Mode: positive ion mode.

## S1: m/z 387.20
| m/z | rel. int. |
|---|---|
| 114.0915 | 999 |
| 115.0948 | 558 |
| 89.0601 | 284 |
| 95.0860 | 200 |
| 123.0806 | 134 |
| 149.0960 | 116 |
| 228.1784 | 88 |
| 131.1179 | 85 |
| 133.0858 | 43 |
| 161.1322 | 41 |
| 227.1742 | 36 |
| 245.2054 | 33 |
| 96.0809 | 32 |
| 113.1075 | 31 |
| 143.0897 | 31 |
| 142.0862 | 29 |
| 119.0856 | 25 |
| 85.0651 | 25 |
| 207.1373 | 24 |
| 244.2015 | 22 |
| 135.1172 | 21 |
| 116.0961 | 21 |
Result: Low-mass fragments fit 149.0960 C10H13O+, 131.1179 C6H15N2O+, 123.0806 C8H11O+, 114.0915 C6H12NO+, 95.0860 C7H11+, 89.0601 C4H9O2+. Formula: undetermined. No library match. Retention 1.6 min.

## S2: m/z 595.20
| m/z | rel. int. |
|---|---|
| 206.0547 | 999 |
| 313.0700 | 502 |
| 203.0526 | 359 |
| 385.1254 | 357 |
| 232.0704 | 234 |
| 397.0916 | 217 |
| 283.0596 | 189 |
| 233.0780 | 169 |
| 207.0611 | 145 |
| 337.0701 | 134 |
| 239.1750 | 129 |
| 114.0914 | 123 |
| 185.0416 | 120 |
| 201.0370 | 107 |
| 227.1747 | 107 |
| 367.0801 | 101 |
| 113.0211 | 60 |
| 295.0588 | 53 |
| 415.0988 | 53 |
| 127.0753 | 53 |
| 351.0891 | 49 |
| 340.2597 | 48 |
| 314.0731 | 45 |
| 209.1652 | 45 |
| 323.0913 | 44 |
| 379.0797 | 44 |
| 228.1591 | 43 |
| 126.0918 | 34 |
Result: Low-mass fragments fit 127.0753 C7H11O2+, 114.0914 C6H12NO+. Formula: undetermined. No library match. Retention 1.7 min.

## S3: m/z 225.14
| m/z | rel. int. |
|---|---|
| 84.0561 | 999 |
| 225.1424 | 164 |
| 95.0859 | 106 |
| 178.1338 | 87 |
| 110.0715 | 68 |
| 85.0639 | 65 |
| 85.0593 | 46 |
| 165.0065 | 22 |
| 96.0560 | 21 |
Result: Low-mass fragments fit 95.0859 C7H11+. Formula: undetermined. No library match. Retention 1.6 min.

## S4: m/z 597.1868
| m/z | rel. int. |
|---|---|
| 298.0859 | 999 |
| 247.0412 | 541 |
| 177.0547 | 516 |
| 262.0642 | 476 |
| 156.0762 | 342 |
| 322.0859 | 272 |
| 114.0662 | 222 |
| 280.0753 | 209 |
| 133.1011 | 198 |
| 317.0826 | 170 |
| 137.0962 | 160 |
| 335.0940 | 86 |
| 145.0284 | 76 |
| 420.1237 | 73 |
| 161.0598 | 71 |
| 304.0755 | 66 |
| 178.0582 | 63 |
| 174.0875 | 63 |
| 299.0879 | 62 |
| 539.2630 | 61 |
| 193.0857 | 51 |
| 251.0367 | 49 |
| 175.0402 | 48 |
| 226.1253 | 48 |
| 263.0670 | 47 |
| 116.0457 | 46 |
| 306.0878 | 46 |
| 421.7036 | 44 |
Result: Low-mass fragments fit 174.0875 C6H12N3O3+, 137.0962 C9H13O+, 133.1011 C10H13+, 114.0662 C4H8N3O+. Formula: undetermined. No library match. Retention 2.1 min.

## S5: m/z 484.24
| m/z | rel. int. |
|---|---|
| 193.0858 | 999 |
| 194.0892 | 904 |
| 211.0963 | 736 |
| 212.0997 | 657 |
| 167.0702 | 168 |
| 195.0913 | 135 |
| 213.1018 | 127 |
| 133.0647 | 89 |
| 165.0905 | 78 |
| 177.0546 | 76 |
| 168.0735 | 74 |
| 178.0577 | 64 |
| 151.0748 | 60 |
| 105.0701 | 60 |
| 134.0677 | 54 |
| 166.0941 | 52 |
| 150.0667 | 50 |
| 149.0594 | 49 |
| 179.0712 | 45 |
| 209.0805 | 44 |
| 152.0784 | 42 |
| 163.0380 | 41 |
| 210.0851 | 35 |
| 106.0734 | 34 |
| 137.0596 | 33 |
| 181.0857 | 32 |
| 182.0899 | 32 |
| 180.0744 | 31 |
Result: Low-mass fragments fit 105.0701 C8H9+. Formula: undetermined. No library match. Retention 2.0 min.

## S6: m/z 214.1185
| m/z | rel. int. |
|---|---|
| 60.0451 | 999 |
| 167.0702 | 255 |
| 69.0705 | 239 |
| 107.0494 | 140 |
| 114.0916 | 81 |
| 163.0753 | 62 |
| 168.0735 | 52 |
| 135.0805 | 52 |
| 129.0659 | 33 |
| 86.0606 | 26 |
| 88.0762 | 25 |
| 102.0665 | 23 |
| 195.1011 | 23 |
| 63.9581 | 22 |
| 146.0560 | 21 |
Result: Low-mass fragments fit 135.0805 C9H11O+, 114.0916 C6H12NO+, 107.0494 C7H7O+, 69.0705 C5H9+. Formula: undetermined. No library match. Retention 1.6 min.

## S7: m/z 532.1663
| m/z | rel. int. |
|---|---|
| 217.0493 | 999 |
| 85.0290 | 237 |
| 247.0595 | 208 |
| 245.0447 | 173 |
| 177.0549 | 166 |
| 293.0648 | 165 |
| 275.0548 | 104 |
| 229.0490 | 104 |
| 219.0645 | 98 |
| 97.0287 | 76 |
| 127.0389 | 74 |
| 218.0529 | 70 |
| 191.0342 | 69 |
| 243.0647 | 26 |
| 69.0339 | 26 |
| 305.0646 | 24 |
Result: Low-mass fragments fit 127.0389 C6H7O3+, 97.0287 C5H5O2+, 85.0290 C4H5O2+. Formula: undetermined. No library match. Retention 1.7 min.

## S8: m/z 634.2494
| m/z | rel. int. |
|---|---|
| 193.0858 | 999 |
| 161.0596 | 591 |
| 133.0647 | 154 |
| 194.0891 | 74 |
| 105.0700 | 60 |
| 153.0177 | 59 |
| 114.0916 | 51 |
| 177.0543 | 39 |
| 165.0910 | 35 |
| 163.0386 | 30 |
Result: Low-mass fragments fit 133.0647 C9H9O+, 114.0916 C6H12NO+, 105.0700 C8H9+. Formula: undetermined. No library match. Retention 2.5 min.

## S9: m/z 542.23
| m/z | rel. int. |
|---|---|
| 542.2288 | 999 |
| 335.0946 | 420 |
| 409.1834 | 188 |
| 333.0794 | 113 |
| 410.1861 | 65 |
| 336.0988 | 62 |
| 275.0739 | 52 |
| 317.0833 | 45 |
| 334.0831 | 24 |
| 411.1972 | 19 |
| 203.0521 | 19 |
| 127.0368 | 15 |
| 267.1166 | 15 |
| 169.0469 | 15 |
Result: Likely formula C24H38O12 ([M+Na]+, ion C24H38NaO12+). What was isolated is the M+1 isotope of that ion. Retention 1.6 min.

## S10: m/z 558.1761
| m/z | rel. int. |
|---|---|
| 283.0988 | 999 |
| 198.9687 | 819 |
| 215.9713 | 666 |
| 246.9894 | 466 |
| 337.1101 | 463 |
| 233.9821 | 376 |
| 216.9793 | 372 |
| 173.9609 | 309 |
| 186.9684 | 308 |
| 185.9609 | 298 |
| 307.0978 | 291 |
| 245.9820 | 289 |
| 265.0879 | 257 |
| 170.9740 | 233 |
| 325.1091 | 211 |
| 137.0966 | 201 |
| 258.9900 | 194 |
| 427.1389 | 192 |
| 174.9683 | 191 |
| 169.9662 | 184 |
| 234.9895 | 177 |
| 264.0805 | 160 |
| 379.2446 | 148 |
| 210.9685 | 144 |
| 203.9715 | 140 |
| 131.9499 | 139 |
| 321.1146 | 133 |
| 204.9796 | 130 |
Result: Low-mass fragments fit 137.0966 C9H13O+. Formula: undetermined. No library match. Retention 2.2 min.

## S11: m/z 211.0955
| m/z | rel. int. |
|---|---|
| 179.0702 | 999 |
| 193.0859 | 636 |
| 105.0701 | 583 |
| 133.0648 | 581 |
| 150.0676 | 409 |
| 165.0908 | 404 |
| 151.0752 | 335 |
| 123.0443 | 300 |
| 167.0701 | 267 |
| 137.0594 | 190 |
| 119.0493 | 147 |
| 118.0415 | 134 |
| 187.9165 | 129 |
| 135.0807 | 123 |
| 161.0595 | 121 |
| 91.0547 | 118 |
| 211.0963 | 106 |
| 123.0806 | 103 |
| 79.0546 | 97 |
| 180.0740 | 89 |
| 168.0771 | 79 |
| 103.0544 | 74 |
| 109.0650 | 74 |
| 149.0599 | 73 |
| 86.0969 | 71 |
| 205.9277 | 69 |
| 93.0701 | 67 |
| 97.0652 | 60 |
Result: Low-mass fragments fit 168.0771 C7H10N3O2+, 135.0807 C9H11O+, 123.0806 C8H11O+, 123.0443 C7H7O2+, 109.0650 C7H9O+, 105.0701 C8H9+, 103.0544 C8H7+, 97.0652 C6H9O+, 93.0701 C7H9+, 91.0547 C7H7+, 79.0546 C6H7+. Formula: undetermined. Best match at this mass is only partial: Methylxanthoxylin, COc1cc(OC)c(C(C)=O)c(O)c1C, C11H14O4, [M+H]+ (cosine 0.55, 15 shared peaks). Retention 1.9 min.

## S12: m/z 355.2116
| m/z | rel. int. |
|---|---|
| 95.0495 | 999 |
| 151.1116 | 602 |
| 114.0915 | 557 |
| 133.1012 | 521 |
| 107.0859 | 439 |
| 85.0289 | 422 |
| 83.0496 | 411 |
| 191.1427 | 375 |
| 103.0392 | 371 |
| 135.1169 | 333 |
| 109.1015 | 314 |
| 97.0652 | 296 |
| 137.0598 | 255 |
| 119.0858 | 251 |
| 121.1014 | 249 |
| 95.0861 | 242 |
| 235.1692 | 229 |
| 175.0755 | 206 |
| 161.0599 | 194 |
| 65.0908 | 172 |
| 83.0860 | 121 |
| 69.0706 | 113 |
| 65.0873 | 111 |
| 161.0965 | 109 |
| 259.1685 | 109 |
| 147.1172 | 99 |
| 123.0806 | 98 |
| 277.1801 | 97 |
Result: Low-mass fragments fit 151.1116 C10H15O+, 147.1172 C11H15+, 135.1169 C10H15+, 133.1012 C10H13+, 123.0806 C8H11O+, 119.0858 C9H11+, 114.0915 C6H12NO+, 109.1015 C8H13+, 107.0859 C8H11+, 103.0392 C4H7O3+, 97.0652 C6H9O+, 95.0861 C7H11+, 95.0495 C6H7O+, 85.0289 C4H5O2+, 83.0860 C6H11+, 83.0496 C5H7O+, 69.0706 C5H9+. Formula: undetermined. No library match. Retention 2.2 min.

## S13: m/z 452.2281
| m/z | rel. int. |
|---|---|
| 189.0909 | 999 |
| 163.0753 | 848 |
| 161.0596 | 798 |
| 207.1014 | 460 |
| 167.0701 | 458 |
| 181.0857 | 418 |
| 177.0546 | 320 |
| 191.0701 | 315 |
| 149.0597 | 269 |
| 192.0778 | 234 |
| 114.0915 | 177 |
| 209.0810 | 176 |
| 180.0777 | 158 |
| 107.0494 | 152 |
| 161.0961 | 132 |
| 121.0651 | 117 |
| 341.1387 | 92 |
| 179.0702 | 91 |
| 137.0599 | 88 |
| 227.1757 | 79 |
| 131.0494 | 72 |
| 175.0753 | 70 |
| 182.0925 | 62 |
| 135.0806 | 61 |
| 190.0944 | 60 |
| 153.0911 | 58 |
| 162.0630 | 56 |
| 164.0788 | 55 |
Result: Low-mass fragments fit 135.0806 C9H11O+, 121.0651 C8H9O+, 114.0915 C6H12NO+, 107.0494 C7H7O+. Formula: undetermined. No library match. Retention 1.7 min.

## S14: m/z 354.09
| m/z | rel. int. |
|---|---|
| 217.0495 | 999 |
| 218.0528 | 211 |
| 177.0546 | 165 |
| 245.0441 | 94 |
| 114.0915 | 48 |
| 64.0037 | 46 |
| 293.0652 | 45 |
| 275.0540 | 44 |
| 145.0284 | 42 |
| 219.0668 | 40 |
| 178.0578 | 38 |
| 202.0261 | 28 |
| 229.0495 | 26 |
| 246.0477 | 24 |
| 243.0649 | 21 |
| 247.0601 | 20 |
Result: Likely formula C16H16O9 ([M+H]+, ion C16H17O9+). What was isolated is the M+1 isotope of that ion. Retention 1.7 min.

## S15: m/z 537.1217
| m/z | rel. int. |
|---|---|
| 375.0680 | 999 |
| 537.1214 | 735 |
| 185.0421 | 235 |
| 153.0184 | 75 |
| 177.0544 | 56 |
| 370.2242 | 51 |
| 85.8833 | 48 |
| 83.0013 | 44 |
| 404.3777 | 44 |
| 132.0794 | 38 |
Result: Formula: undetermined. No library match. Retention 1.7 min.

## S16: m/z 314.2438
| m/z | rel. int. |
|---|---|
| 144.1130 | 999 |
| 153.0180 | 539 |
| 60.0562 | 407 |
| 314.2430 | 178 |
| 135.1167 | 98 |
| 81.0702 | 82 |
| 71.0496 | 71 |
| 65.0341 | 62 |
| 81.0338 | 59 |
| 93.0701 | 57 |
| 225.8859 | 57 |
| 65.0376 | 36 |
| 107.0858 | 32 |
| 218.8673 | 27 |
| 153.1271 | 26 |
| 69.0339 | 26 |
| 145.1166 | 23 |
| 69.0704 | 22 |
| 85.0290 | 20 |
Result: Low-mass fragments fit 144.1130 C6H14N3O+, 135.1167 C10H15+, 93.0701 C7H9+, 81.0702 C6H9+, 81.0338 C5H5O+, 71.0496 C4H7O+. Formula: undetermined. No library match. Retention 1.5 min.

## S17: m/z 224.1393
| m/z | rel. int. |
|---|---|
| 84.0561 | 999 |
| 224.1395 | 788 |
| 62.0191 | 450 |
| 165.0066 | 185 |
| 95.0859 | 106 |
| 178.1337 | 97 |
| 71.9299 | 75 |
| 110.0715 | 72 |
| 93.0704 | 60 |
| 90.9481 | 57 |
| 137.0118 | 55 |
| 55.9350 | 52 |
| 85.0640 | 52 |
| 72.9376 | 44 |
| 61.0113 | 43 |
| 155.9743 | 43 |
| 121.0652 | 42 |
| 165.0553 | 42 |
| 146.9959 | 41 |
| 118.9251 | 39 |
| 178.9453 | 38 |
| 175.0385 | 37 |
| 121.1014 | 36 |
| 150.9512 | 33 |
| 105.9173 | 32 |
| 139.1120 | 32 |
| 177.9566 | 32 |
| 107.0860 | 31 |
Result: Low-mass fragments fit 110.0715 C5H8N3+, 95.0859 C7H11+, 93.0704 C7H9+, 84.0561 C3H6N3+. Formula: undetermined. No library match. Retention 1.7 min.

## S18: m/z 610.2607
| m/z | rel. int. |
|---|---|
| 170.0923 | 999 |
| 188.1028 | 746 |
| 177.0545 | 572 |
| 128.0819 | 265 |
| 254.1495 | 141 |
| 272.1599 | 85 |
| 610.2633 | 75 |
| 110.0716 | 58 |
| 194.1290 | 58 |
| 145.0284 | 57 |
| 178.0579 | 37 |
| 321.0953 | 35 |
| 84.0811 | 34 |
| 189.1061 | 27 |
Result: Low-mass fragments fit 170.0923 C7H12N3O2+, 128.0819 C5H10N3O+, 110.0716 C5H8N3+. Formula: undetermined. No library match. Retention 2.2 min.

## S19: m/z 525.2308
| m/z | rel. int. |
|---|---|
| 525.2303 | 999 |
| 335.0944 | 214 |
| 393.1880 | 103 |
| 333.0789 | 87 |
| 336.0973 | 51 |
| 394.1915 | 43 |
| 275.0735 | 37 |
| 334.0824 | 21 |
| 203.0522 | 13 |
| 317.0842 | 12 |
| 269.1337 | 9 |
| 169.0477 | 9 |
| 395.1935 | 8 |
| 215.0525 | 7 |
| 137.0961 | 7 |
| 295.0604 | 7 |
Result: Formula: undetermined. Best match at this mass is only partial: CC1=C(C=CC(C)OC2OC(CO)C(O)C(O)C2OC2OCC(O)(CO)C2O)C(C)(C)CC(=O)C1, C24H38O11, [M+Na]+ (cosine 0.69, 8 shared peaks). Retention 2.1 min.

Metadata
Species: Euphorbiaceae
Acquired on: Q-Exactive Plus
Preparation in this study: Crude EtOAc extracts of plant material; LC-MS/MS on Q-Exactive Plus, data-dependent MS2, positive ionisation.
Sample metadata: material: plant crude extract; extract: ethyl acetate; setting: New Caledonia; method: Q-Exactive Plus, ddMS2, positive mode
Data set: New Caledonian Euphorbiaceae part2
